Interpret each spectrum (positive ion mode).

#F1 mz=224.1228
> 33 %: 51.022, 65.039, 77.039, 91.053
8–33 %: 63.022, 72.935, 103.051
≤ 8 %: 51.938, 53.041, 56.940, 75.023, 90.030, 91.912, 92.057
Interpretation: Ranked ion formulas (unconfirmed): C7H18N3O5+ (78% of fragment height). Fragments with one fitting formula: 77.039 C6H5+, 65.039 C5H5+. RT = 0.2 min

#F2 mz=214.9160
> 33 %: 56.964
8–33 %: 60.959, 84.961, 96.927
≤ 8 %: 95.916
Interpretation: Reads as inorganic or metal-containing ion. Confidence 0.80. RT = 0.3 min

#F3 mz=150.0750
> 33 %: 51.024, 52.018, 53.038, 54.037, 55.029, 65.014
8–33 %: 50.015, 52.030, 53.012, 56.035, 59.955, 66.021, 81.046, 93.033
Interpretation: Ion formula probably C5H12NO4+. Another ion of the same compound would help confirm this. Much of the strong signal is not assigned to this ion. RT = 0.4 min

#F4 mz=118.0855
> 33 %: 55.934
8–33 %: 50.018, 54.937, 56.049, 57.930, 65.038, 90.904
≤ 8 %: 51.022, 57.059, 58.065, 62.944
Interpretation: The ion is C5H12NO2+. Much of the strong signal is not assigned to this ion. RT = 0.4 min

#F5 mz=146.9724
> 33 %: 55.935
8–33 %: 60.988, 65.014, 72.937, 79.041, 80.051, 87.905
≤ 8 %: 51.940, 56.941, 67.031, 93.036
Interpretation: Ion formula probably C5HClN2Na+. Much of the strong signal is not assigned to this ion. RT = 0.5 min

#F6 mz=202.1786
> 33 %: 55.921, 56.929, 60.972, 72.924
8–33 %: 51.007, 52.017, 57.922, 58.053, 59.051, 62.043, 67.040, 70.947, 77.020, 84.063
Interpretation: The ion is C11H24NO2+. A better scan would help confirm this. Much of the strong signal is not assigned to this ion. RT = 0.5 min

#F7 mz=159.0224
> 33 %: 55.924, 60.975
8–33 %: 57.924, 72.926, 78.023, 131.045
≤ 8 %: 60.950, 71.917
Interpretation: Reads as inorganic or metal-containing ion. A better scan would help confirm this. Confidence 0.69. RT = 0.5 min

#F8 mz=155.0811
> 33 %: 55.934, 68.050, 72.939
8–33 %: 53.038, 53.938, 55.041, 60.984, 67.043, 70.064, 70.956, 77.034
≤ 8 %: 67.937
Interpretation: Ion C7H11N2O2+, likely [M+H]+ of C7H10N2O2; structure open. Much of the strong signal is not assigned to this ion. RT = 0.5 min

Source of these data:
Species: Antarctic bacteria
Acquired on: Agilent QTOF
Medium: CGA
Title: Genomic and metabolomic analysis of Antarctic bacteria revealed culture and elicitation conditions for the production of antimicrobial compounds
